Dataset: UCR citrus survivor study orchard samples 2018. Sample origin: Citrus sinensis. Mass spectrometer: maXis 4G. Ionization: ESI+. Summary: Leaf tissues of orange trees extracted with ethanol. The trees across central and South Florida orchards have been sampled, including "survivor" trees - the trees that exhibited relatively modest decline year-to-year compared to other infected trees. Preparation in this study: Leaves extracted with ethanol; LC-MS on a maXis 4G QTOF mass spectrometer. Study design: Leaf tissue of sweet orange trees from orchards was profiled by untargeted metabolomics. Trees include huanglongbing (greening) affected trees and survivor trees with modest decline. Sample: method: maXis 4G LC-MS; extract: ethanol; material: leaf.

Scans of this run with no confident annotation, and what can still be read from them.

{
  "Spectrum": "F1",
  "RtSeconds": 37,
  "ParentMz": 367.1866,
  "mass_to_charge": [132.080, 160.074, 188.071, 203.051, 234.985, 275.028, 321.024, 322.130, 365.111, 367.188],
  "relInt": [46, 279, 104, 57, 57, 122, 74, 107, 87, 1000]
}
Ion formula probably C18H27N2O6+. This scan alone may not settle the call.

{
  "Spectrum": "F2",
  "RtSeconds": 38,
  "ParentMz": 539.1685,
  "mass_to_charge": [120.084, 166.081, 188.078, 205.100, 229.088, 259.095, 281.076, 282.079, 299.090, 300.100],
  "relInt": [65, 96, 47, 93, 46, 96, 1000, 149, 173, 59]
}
Ion formula C30H28NaO8+; adduct and structure open.

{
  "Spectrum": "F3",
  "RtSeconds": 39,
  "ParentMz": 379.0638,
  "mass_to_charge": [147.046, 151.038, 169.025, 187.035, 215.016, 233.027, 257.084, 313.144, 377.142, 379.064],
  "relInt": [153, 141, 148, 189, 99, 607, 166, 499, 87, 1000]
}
Ion formula probably C15H16NaO10+. This scan alone may not settle the call.

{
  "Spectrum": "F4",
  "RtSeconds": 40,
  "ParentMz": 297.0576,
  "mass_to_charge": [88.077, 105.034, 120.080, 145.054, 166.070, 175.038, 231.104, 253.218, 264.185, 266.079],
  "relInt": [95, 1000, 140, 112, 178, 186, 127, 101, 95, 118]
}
No confident match or formula.

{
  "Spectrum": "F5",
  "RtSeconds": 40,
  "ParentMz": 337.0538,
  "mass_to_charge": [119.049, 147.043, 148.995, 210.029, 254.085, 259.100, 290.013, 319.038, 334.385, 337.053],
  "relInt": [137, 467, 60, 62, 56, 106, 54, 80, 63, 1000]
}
No annotation.

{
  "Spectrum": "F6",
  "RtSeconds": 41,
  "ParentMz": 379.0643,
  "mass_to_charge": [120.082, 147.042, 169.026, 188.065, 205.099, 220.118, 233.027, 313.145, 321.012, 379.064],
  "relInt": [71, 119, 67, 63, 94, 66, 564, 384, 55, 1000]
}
Low-mass fragments fit 120.082 C8H10N+.

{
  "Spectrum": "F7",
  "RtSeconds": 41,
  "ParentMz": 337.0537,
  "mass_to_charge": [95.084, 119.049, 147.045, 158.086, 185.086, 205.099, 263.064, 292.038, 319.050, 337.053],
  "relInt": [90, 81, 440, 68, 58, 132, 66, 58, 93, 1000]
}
Ion formula probably C13H14NaO9+. Another ion of the same compound would help confirm this.

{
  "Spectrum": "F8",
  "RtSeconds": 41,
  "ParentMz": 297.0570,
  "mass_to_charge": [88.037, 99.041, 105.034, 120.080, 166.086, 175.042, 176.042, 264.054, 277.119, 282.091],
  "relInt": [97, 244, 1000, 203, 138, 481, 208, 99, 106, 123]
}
Not annotated.

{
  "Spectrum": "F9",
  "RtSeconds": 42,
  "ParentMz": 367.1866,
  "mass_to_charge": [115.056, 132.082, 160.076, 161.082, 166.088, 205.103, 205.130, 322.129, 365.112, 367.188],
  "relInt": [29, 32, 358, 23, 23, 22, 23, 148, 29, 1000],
  "ion": ["", "C9H10N+", "C10H10NO+", "", "", "", "", "C16H20NO6+", "", "precursor"]
}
Ion formula probably C18H27N2O6+. This scan alone may not settle the call.
Chance of each structure for C18H26N2O6 [M+H]+: CN(C)CCc1c[nH]c2cccc(OC3(CO)OC(CO)C(O)C3O)c12: 6%; CN(C)CCc1c[nH]c2ccc(OC3OC(CO)C(O)C(O)C3O)cc12: 5%; not listed: 89%

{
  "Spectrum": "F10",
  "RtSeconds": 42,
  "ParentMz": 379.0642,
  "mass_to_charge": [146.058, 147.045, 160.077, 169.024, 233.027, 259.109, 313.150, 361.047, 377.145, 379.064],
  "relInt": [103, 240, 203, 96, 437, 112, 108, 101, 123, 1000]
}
Ion formula probably C15H16NaO10+. This scan alone may not settle the call.

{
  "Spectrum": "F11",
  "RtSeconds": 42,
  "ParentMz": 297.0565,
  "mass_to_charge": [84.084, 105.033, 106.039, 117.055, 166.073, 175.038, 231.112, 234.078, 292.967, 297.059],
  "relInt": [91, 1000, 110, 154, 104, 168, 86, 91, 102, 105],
  "ion": ["", "C7H5O+", "", "", "", "", "", "", "", "precursor"]
}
Ion formula probably C17H13O3S+. This scan alone may not settle the call.

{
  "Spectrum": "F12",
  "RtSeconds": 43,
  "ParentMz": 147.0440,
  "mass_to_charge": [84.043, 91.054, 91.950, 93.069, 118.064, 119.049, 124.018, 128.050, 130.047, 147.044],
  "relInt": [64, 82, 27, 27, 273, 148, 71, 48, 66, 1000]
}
Ion formula C9H7O2+; adduct and structure open.

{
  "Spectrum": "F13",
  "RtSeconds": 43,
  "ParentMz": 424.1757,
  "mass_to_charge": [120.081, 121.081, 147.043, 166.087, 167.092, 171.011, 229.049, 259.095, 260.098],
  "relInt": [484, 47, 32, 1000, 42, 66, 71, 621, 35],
  "ion": ["C8H10N+", "", "", "C9H12NO2+", "", "", "C13H9O4+", "C15H15O4+", ""]
}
C24H26NO6+; most likely C24H25NO6 as [M+H]+. No structure assigned.

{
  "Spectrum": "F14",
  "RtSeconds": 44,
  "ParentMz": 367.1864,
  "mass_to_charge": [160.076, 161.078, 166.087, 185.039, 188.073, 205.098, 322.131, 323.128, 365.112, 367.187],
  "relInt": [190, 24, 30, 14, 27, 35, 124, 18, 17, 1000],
  "ion": ["C10H10NO+", "", "C9H12NO2+", "", "", "C11H13N2O2+", "", "", "", "precursor"]
}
C18H27N2O6+; most likely C18H26N2O6 as [M+H]+. No structure assigned. This scan alone may not settle the call.
Chance of each structure for C18H26N2O6 [M+H]+: CN(C)CCc1c[nH]c2ccc(OC3OC(CO)C(O)C(O)C3O)cc12: 14%; COc1ccc2c(c1)c(CN(C)C)cn2C1OC(CO)C(O)C(O)C1O (in silico): 3%; CN(C)CCc1c[nH]c2cccc(OC3(CO)OC(CO)C(O)C3O)c12: 3%; not listed: 80%

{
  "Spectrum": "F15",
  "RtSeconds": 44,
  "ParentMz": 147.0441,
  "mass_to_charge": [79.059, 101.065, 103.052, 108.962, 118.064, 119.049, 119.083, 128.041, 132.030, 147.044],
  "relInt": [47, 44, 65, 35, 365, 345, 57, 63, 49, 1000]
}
Ion formula C9H7O2+; adduct and structure open.

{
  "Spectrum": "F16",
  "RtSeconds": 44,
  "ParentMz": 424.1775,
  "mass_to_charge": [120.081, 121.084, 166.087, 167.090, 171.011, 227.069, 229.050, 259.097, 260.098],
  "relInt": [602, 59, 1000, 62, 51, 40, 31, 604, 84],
  "ion": ["C8H10N+", "", "C9H12NO2+", "", "", "", "", "C15H15O4+", ""]
}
C24H26NO6+; most likely C24H25NO6 as [M+H]+. No structure assigned.

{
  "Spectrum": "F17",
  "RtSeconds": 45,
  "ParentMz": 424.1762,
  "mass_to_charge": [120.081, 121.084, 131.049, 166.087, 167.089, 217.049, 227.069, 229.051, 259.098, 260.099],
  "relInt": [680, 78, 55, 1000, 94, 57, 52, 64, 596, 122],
  "ion": ["C8H10N+", "", "C9H7O+", "C9H12NO2+", "", "C12H9O4+", "", "C13H9O4+", "C15H15O4+", ""]
}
C24H26NO6+; most likely C24H25NO6 as [M+H]+. No structure assigned.

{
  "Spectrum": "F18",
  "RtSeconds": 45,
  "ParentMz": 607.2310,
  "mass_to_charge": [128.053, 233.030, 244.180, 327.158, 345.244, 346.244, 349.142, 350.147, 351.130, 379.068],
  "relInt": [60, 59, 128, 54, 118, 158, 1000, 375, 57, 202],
  "ion": ["", "C8H9O8+", "", "", "", "", "", "", "", ""]
}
C35H36NaO8+; most likely C35H36O8 as [M+Na]+. No structure assigned. This scan alone may not settle the call.

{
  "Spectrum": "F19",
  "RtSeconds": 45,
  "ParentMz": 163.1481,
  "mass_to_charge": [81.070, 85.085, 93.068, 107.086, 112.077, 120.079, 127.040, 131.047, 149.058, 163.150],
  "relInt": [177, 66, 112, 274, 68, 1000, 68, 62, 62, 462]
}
Losses from the precursor: C4H8 to 107.086. Low-mass fragments fit 107.086 C8H11+, 81.070 C6H9+.

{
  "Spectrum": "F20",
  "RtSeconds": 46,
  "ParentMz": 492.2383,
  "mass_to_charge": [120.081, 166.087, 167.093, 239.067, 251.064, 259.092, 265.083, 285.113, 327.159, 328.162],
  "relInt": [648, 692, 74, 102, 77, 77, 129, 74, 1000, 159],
  "ion": ["C8H10N+", "C9H12NO2+", "", "", "", "", "", "C17H17O4+", "C20H23O4+", ""]
}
C29H34NO6+; most likely C29H33NO6 as [M+H]+. No structure assigned.

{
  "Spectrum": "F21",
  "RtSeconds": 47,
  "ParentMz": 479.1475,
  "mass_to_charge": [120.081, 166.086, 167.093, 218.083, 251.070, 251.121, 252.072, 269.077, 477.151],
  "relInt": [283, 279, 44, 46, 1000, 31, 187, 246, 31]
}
Low-mass fragments fit 120.081 C8H10N+. Possible markers: 120.081 (phenylalanine immonium). Candidate ion formulas, none certain: C22H27N2O8S+, score 0.16.

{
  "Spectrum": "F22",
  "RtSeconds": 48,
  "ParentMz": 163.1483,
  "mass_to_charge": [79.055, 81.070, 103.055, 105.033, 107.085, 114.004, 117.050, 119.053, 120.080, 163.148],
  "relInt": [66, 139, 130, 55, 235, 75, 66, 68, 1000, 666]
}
Losses from the precursor: C4H8 to 107.085. Low-mass fragments fit 107.085 C8H11+, 81.070 C6H9+, 79.055 C6H7+.

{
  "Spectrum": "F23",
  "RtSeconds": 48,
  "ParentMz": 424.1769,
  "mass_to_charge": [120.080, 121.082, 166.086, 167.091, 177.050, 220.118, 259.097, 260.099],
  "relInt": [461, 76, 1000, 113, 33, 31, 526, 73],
  "ion": ["C8H10N+", "", "C9H12NO2+", "", "", "", "C15H15O4+", ""]
}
C24H26NO6+; most likely C24H25NO6 as [M+H]+. No structure assigned.

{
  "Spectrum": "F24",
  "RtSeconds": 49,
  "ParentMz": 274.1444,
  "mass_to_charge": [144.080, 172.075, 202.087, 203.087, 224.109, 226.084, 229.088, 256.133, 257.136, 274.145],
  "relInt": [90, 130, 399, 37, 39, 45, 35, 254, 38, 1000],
  "ion": ["C10H10N+", "C11H10NO+", "C12H12NO2+", "", "", "", "", "C16H18NO2+", "", "precursor"]
}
Ion formula C16H20NO3+; adduct and structure open. This scan alone may not settle the call.
Chance of each structure: Edulinine, COc1c(CC(O)C(C)(C)O)c(=O)n(C)c2ccccc12 as [M+H-H2O]+: 24%; Orijanone, COc1c(CC(=O)C(C)C)c(=O)n(C)c2ccccc12 as [M+H]+: 3%; not listed: 73%

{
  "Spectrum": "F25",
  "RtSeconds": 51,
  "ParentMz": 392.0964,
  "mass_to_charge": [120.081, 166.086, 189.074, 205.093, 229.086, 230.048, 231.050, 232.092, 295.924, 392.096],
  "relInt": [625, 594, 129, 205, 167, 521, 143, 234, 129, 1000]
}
Low-mass fragments fit 120.081 C8H10N+. Possible markers: 120.081 (phenylalanine immonium).

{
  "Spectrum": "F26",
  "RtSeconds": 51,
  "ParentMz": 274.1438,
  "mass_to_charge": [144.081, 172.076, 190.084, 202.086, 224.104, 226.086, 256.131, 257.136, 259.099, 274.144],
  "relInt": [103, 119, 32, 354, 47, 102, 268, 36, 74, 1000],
  "ion": ["C10H10N+", "C11H10NO+", "", "C12H12NO2+", "", "C14H12NO2+", "", "", "", "precursor"]
}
Ion formula C16H20NO3+; adduct and structure open. This scan alone may not settle the call.
Chance of each structure: Edulinine, COc1c(CC(O)C(C)(C)O)c(=O)n(C)c2ccccc12 as [M+H-H2O]+: 8%; C=C(C)C(O)Cc1c(OC)c2ccccc2n(C)c1=O as [M+H]+: 3%; not listed: 89%

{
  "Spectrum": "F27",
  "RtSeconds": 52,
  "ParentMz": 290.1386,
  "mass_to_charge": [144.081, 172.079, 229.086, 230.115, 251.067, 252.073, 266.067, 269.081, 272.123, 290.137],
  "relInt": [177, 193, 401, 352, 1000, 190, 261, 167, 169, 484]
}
Ion formula probably C16H20NO4+. Some main peaks are unassigned, so the spectrum may be mixed.

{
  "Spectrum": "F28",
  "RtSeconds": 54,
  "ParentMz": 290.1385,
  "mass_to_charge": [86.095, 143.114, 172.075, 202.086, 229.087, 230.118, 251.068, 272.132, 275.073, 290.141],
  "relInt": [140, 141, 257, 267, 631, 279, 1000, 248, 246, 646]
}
Losses from the precursor: C2H4O2 to 230.118.

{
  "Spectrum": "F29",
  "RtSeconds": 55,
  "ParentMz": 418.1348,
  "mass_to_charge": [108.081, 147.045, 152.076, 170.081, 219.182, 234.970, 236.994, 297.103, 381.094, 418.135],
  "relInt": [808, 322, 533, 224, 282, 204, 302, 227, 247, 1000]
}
Ion formula probably C17H24NO11+. This scan alone may not settle the call.

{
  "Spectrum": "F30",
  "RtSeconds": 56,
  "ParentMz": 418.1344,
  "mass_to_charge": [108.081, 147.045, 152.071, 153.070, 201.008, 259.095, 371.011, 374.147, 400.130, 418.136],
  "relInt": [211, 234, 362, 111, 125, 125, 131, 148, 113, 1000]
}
C17H24NO11+; most likely C17H23NO11 as [M+H]+. No structure assigned.

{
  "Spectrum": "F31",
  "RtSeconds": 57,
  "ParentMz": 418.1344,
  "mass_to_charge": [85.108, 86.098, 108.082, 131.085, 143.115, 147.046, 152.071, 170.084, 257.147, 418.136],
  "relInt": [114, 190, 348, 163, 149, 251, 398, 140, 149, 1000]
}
Ion formula probably C17H24NO11+. This scan alone may not settle the call.

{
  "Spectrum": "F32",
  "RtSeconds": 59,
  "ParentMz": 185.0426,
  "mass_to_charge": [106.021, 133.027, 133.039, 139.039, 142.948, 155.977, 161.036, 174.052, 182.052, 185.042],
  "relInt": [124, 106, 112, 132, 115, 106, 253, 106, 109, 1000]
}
Unassigned.

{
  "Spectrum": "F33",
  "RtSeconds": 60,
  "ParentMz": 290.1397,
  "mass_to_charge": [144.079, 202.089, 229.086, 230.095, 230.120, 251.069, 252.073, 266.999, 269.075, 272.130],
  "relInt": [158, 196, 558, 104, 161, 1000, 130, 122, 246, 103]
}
Ion formula probably C16H20NO4+. This scan alone may not settle the call. Some main peaks are unassigned, so the spectrum may be mixed.

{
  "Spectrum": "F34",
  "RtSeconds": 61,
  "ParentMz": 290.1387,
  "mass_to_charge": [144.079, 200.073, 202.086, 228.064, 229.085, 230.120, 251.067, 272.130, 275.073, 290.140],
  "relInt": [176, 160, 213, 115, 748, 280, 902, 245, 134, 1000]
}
Ion formula probably C16H20NO4+.
